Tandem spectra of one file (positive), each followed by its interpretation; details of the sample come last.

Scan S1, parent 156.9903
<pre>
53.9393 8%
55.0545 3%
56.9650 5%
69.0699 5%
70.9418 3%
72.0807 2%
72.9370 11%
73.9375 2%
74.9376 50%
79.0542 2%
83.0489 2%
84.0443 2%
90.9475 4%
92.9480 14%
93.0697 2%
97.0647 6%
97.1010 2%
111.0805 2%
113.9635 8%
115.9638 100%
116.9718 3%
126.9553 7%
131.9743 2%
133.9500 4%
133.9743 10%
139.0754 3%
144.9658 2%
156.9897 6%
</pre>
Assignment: Reads as inorganic or metal-containing ion. (p = 0.80). RT = 6.3 min

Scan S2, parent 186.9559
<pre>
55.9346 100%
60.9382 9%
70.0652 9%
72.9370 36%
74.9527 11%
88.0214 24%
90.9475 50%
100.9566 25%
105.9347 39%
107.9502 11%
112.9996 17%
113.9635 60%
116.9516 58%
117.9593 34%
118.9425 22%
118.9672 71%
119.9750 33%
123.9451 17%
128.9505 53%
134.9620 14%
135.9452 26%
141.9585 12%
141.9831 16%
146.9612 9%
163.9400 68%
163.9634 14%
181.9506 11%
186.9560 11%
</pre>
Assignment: Reads as inorganic or metal-containing ion. (p = 0.80). RT = 6.3 min

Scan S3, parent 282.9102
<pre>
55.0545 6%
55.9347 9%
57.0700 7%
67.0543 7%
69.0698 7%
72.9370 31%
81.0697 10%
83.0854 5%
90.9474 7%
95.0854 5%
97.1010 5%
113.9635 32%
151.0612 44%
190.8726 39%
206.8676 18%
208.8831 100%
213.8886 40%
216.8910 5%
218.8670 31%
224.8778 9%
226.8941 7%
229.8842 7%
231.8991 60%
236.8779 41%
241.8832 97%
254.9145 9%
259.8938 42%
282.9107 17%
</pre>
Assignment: Reads as inorganic or metal-containing ion. (p = 0.80). RT = 6.3 min

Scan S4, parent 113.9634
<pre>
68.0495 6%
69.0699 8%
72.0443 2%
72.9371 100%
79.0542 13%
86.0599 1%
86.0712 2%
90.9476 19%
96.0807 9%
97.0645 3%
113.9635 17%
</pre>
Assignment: Probably not a sample metabolite as such: iron adduct ion, FeC2H4NO+. (p = 0.97). RT = 6.3 min

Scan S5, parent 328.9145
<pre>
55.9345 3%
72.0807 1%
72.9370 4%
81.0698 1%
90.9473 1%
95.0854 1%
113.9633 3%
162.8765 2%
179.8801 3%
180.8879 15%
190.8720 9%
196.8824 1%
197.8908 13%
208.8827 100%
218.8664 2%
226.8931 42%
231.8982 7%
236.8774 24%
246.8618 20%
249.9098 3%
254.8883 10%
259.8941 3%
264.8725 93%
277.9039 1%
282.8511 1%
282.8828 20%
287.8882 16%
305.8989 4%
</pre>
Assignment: Reads as inorganic or metal-containing ion. (p = 0.80). RT = 6.4 min

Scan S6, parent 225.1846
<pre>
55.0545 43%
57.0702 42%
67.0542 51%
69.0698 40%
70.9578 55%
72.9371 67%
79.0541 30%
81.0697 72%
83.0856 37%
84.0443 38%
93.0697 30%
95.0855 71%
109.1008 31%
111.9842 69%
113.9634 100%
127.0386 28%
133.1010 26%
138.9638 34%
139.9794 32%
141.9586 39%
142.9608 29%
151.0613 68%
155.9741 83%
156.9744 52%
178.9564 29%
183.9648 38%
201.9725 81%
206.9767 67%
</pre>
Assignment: Low-mass fragments fit 109.1008 C8H13+, 95.0855 C7H11+, 83.0856 C6H11+, 81.0697 C6H9+, 69.0698 C5H9+, 67.0542 C5H7+, 57.0702 C4H9+, 55.0545 C4H7+. RT = 6.4 min

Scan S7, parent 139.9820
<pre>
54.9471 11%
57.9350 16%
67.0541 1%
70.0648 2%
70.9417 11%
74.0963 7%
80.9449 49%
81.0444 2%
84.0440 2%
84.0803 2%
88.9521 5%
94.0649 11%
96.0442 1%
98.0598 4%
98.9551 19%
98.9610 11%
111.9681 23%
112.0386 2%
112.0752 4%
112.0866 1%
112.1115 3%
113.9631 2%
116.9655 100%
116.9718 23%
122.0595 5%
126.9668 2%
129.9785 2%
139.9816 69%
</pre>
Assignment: Reads as inorganic or metal-containing ion. (p = 0.80). RT = 6.4 min

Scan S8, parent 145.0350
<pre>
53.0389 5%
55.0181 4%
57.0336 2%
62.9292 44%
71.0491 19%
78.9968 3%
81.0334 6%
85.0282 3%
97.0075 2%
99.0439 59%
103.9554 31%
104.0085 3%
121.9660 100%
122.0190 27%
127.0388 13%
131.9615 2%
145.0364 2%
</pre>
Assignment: Low-mass fragments fit 99.0439 C5H7O2+, 71.0491 C4H7O+. RT = 6.4 min

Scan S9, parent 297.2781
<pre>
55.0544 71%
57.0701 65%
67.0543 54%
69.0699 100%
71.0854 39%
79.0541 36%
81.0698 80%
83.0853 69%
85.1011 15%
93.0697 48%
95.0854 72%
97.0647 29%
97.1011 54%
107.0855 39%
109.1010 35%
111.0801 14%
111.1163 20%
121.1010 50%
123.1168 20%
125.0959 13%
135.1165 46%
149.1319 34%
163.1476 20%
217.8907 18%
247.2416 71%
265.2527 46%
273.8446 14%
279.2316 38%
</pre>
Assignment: Neutral losses: CH4O to 265.2527. Tentatively the lipid FA 18:1 methyl ester (C19H36O2, [M+H]+). (p = 0.64). RT = 6.4 min

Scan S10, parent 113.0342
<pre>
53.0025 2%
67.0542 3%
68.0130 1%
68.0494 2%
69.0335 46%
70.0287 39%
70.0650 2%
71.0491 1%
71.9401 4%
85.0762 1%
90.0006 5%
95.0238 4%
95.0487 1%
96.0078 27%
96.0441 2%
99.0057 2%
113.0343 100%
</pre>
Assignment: Neutral losses: NH3 to 96.0078, HNCO to 70.0287. Ion formula C4H5N2O2+; adduct and structure open. (p = 1.00). RT = 6.4 min

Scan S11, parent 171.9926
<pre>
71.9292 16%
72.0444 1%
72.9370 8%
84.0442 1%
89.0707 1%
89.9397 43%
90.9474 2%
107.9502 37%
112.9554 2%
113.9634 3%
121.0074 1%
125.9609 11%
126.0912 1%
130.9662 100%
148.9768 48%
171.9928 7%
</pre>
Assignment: Reads as inorganic or metal-containing ion. (p = 0.80). RT = 6.4 min

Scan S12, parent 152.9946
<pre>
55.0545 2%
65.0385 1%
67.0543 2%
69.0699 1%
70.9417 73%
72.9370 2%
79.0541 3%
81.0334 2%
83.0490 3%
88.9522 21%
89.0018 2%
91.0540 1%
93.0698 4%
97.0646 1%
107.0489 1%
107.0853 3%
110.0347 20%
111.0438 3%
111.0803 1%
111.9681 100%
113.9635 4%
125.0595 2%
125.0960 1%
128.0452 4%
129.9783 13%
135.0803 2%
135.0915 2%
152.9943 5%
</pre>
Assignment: Reads as inorganic or metal-containing ion. A better scan would help confirm this. (p = 0.78). RT = 6.4 min

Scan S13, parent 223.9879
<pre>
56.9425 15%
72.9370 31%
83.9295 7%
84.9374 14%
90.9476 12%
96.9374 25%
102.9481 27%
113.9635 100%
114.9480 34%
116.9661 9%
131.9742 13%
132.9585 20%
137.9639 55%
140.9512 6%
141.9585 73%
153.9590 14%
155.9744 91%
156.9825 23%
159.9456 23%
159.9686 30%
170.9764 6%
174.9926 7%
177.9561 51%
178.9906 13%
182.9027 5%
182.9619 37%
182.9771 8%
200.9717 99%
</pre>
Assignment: Reads as inorganic or metal-containing ion. (p = 0.80). RT = 6.4 min

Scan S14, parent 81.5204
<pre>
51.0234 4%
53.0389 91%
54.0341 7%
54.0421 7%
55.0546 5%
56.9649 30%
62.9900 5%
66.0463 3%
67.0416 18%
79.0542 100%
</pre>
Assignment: Unassigned. RT = 6.4 min

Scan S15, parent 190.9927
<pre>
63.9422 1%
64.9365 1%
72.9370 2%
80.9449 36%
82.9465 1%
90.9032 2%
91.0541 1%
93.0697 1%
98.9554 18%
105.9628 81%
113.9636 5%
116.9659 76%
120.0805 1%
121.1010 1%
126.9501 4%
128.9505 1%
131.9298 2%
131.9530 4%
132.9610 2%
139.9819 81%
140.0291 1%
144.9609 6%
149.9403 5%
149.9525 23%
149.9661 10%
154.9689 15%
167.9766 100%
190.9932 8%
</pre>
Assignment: Reads as inorganic or metal-containing ion. (p = 0.80). RT = 6.4 min

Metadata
Sample origin: Mus musculus
MS platform: Q Exactive
This injection: health: Chagas disease (infected); stomach position: middle; material: stomach tissue; method: C8 reverse phase, positive ESI, Q Exactive Plus, ddMS2; time: 12 days
Dataset: Mice GIMap Stomach Positive
